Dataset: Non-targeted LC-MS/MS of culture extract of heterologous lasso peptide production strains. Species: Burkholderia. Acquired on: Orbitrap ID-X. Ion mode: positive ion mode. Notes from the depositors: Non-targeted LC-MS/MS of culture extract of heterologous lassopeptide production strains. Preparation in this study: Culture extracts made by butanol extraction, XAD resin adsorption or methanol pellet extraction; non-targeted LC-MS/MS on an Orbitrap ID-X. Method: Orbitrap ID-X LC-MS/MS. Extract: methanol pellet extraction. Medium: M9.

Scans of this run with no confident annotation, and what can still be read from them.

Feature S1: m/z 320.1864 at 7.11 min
91.0542:999[C7H7+] 97.0647:41[C6H9O+] 98.0600:268[C5H8NO+] 107.0855:35 109.0649:62[C7H9O+] 110.0756:29 111.0440:151[C6H7O2+] 119.0853:43[C9H11+] 136.0616:60 147.0802:39 159.1167:50[C12H15+ loss of C6H11NO4] 163.1117:35 172.1632:30 228.2331:290 320.1858:95[C18H26NO4+ precursor]
Assignment: Ion C18H26NO4+, likely [M+H]+ of C18H25NO4; structure open.

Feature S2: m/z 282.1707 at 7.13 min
57.0334:125[C3H5O+] 70.0653:48[C4H8N+] 79.0541:46[C6H7+] 81.0698:104[C6H9+] 93.0697:260[C7H9+ loss of C8H15NO4] 97.0646:100[C6H9O+ loss of C9H15NO3] 98.0600:999[C5H8NO+ loss of C10H16O3] 99.0438:56[C5H7O2+ loss of C10H17NO2] 107.0855:515[C8H11+ loss of C7H13NO4] 109.1011:43[C8H13+ loss of C7H11NO4] 111.0802:179[C7H11O+ loss of C8H13NO3] 125.0961:262[C8H13O+ loss of C7H11NO3] 129.0905:37 134.0964:231[C9H12N+ loss of C6H12O4] 135.0806:138[C9H11O+ loss of C6H13NO3] 153.0912:378[C9H13O2+ loss of C6H11NO2] 211.1372:49 282.1711:215[C15H24NO4+ precursor]
Assignment: Tentative composition C15H24NO4+.

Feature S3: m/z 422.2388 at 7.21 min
69.0334:999[C4H5O+] 87.0439:210[C4H7O2+] 101.0596:129[C5H9O2+] 105.0546:17 119.0703:153[C5H11O3+] 155.0704:125[C8H11O3+] 173.0811:69[C8H13O4+] 187.0967:15 205.1074:70[C9H17O5+] 259.1183:41[C12H19O6+ loss of C7H17NO3] 291.1450:20
Assignment: Tentative composition C19H36NO9+.

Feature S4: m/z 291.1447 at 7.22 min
59.0490:634[C3H7O+] 69.0334:999[C4H5O+] 87.0439:296[C4H7O2+] 90.8893:41 96.1313:51 101.0597:229[C5H9O2+ loss of C8H14O5] 119.0701:75[C5H11O3+ loss of C8H12O4] 159.1028:40
Assignment: Tentatively COC(=O)CC(C)OC(=O)CC(C)OC(=O)CC(C)O (C13H22O7, [M+H]+).
Structure candidates for C13H22O7 [M+H]+, most likely first: COC(=O)CC(C)OC(=O)CC(C)OC(=O)CC(C)O (0.53); 3-[3-(4-hydroxybutanoyloxy)pentanoyloxy]butanoic acid, CCC(CC(=O)OC(C)CC(=O)O)OC(=O)CCCO (0.04); something else (0.43)

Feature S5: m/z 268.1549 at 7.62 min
55.0542:48[C4H7+] 91.0540:68[C7H7+ loss of C7H15NO4] 93.0698:149[C7H9+ loss of C7H13NO4] 97.0645:70[C6H9O+ loss of C8H13NO3] 98.0599:810[C5H8NO+ loss of C9H14O3] 99.0440:110[C5H7O2+ loss of C9H15NO2] 107.0854:209[C8H11+ loss of C6H11NO4] 111.0803:96[C7H11O+ loss of C7H11NO3] 135.0811:106[C9H11O+ loss of C5H11NO3] 136.0618:999 152.1058:48 153.0911:208[C9H13O2+ loss of C5H9NO2] 268.1545:144[C14H22NO4+ precursor]
Assignment: Composition C14H22NO4+; not identified further. Possibly formed in the source.

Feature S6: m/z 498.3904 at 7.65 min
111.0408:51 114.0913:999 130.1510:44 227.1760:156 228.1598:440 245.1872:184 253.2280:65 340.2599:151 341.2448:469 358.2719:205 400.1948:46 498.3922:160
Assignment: Fragments with one fitting formula: 114.0913 C6H12NO+. Formula candidates: C27H52N3O5+, score 0.37. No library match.

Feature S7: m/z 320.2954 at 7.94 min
69.0702:59[C5H9+] 74.0605:28 83.0858:38 91.0548:999[C7H7+] 97.1014:22 109.1014:23 128.1078:30 136.0622:21 136.1131:86 183.1759:211 210.2225:20 212.2395:112 228.2346:114 244.7827:22 290.0081:17 320.2980:350[C21H38NO+ precursor]
Assignment: Ion C21H38NO+, likely [M]+ of C21H38NO; structure open.

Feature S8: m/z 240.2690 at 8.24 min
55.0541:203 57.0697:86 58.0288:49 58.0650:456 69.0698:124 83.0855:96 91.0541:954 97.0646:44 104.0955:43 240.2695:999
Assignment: Composition C16H34N+; not identified further.

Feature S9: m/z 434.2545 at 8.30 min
69.0699:176[C5H9+] 93.0699:178[C7H9+] 98.0601:885[C5H8NO+] 99.0442:159[C5H7O2+] 105.0700:170[C8H9+] 110.0965:532[C7H12N+] 119.0855:170[C9H11+] 128.1070:999[C7H14NO+] 145.1013:791[C11H13+] 154.0863:690[C8H12NO2+] 157.1013:285[C12H13+] 159.1169:733[C12H15+] 180.1385:257[C11H18NO+] 185.1328:373[C14H17+] 187.1119:412[C13H15O+] 199.1482:217[C15H19+] 227.1432:184[C16H19O+] 374.2328:912[C22H32NO4+ loss of C2H4O2]
Assignment: Ion C24H36NO6+, likely [M+H]+ of C24H35NO6; structure open.
Structure candidates for C24H35NO6 [M+H]+, most likely first: CC(=O)OC(C)C=CC(=O)NC1CC(C)C(CC=C(C)C=CC2CCC(=O)O2)OC1C (in silico) (0.12); something else (0.88)

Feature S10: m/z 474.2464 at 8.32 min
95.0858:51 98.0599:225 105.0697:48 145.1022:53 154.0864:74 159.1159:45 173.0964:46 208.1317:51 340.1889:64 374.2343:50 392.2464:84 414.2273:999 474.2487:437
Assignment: Fragments with one fitting formula: 154.0864 C8H12NO2+, 98.0599 C5H8NO+, 95.0858 C7H11+. Formula: undetermined. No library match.

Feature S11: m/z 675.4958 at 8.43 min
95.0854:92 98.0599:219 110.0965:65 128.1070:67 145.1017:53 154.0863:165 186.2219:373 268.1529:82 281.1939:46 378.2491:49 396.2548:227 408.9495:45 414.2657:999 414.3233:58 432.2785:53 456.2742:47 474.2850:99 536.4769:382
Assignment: Tentative composition C39H67N2O7+.

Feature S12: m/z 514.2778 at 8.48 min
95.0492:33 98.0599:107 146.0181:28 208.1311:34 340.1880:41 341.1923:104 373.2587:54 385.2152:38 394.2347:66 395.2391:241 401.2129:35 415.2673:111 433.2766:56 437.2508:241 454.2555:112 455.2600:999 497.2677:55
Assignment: Tentative composition C27H41NNaO7+.

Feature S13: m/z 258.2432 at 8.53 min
55.0541:35 57.0698:207[C4H9+] 58.0647:14 69.0697:17 71.0853:43[C5H11+ loss of C10H21NO2] 83.0854:20 85.1008:23 90.0546:72[C3H8NO2+ loss of C12H24] 92.8584:16 93.0128:14 119.1444:14 198.2215:999[C13H28N+ loss of C2H4O2] 252.0951:14 258.2426:485[C15H32NO2+ precursor]
Assignment: Tentatively 3-(dodecylamino)propanoic acid, CCCCCCCCCCCCNCCC(=O)O or a related isomer (C15H31NO2, [M+H]+).
Structure candidates for C15H31NO2 [M+H]+, most likely first: 3-(dodecylamino)propanoic acid, CCCCCCCCCCCCNCCC(=O)O (0.51); something else (0.49)

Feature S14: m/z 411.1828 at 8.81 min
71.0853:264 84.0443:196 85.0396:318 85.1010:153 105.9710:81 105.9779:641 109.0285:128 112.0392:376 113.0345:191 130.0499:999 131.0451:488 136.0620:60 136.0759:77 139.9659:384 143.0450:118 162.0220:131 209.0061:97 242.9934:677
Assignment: Fragments with one fitting formula: 143.0450 C5H7N2O3+, 136.0759 C8H10NO+, 130.0499 C5H8NO3+, 113.0345 C4H5N2O2+, 112.0392 C5H6NO2+, 109.0285 C6H5O2+, 85.1010 C6H13+, 85.0396 C3H5N2O+, 84.0443 C4H6NO+, 71.0853 C5H11+. Often a marker: 84.0443 (glutamate or glutamine fragment); isomers are possible. Formula: undetermined. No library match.

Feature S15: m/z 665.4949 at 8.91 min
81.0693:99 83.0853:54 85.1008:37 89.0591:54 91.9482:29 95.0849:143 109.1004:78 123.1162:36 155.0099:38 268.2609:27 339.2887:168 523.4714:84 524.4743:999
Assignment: Composition C35H71NO8P+; not identified further. What was isolated is the M+1 isotope of that ion.

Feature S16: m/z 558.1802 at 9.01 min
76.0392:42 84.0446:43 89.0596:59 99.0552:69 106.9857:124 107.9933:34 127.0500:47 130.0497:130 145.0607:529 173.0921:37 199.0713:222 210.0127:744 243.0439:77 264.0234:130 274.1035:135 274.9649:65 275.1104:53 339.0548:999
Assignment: Fragments with one fitting formula: 145.0607 C5H9N2O3+, 130.0497 C5H8NO3+, 99.0552 C4H7N2O+, 89.0596 C4H9O2+. Formula: undetermined. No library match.

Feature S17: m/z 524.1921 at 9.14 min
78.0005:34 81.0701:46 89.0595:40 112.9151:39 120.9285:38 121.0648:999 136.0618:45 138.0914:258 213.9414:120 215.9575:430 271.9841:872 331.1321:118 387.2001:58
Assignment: Fragments with one fitting formula: 138.0914 C8H12NO+, 121.0648 C8H9O+. Formula: undetermined. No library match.

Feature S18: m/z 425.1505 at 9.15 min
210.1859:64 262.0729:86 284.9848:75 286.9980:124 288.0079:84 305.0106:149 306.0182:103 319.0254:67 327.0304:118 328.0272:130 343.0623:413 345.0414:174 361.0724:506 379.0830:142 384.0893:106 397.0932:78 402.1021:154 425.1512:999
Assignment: Formula candidates: C26H21N2O4+, score 0.09. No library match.

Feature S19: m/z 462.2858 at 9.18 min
69.0334:54[C4H5O+] 85.0284:16 98.0600:39 107.0855:54[C8H11+] 108.0888:27 119.0855:999[C9H11+] 120.0889:606 121.0923:126 129.0545:26 133.0651:18 135.0806:214[C9H11O+] 136.0839:162 137.0867:48 154.0865:17 209.1369:19 282.1431:15 402.2603:117 417.2219:25
Assignment: Composition C26H40NO6+; not identified further. This scan alone may not settle the call.

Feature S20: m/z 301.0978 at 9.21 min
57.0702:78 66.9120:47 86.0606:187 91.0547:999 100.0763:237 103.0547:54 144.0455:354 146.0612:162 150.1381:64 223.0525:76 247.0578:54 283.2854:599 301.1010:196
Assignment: Fragments with one fitting formula: 103.0547 C8H7+, 100.0763 C5H10NO+, 91.0547 C7H7+, 86.0606 C4H8NO+, 57.0702 C4H9+. Often a marker: 91.0547 (benzyl or tropylium); isomers are possible. Formula: undetermined. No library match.

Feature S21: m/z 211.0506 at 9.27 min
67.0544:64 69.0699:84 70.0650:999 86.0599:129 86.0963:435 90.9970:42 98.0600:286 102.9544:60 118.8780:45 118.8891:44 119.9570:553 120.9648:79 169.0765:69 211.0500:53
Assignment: Fragments with one fitting formula: 69.0699 C5H9+, 67.0544 C5H7+. Formula: undetermined. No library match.

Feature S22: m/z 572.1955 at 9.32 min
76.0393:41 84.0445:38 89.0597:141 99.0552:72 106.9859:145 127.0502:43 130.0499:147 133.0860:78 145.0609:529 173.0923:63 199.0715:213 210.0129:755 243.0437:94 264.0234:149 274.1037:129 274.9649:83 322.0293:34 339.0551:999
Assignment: Fragments with one fitting formula: 173.0923 C7H13N2O3+, 145.0609 C5H9N2O3+, 133.0860 C6H13O3+, 130.0499 C5H8NO3+, 99.0552 C4H7N2O+, 89.0597 C4H9O2+. Formula: undetermined. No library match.

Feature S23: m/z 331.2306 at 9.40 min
67.0546:832[C5H7+] 69.0702:321[C5H9+] 79.0547:152[C6H7+] 81.0703:999[C6H9+] 83.0860:227[C6H11+] 87.0268:931[C4H7S+] 93.0705:203[C7H9+] 95.0861:841[C7H11+] 97.1016:141[C7H13+] 107.0863:182[C8H11+] 109.1019:404[C8H13+] 121.1019:135[C9H13+] 123.1179:134 129.0742:269[C7H13S+] 137.0428:178[C8H9S+ loss of C10H26O3] 171.1216:155 211.1174:216 313.2231:795
Assignment: Ion C18H35O3S+, likely [M+H]+ of C18H34O3S; structure open. This scan alone may not settle the call.

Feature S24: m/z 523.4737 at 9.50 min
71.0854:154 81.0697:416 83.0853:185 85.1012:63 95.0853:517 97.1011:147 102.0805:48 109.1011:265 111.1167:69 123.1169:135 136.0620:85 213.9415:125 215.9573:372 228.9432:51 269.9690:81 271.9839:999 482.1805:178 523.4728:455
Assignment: Fragments with one fitting formula: 123.1169 C9H15+, 111.1167 C8H15+, 109.1011 C8H13+, 97.1011 C7H13+, 95.0853 C7H11+, 85.1012 C6H13+, 83.0853 C6H11+, 81.0697 C6H9+, 71.0854 C5H11+. Formula: undetermined. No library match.

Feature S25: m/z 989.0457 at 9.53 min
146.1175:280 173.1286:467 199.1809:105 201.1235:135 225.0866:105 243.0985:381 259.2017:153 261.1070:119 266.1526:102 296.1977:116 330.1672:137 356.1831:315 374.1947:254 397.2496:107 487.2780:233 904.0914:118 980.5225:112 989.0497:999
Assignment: Fragments with one fitting formula: 173.1286 C8H17N2O2+, 146.1175 C7H16NO2+. Formula: undetermined. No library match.
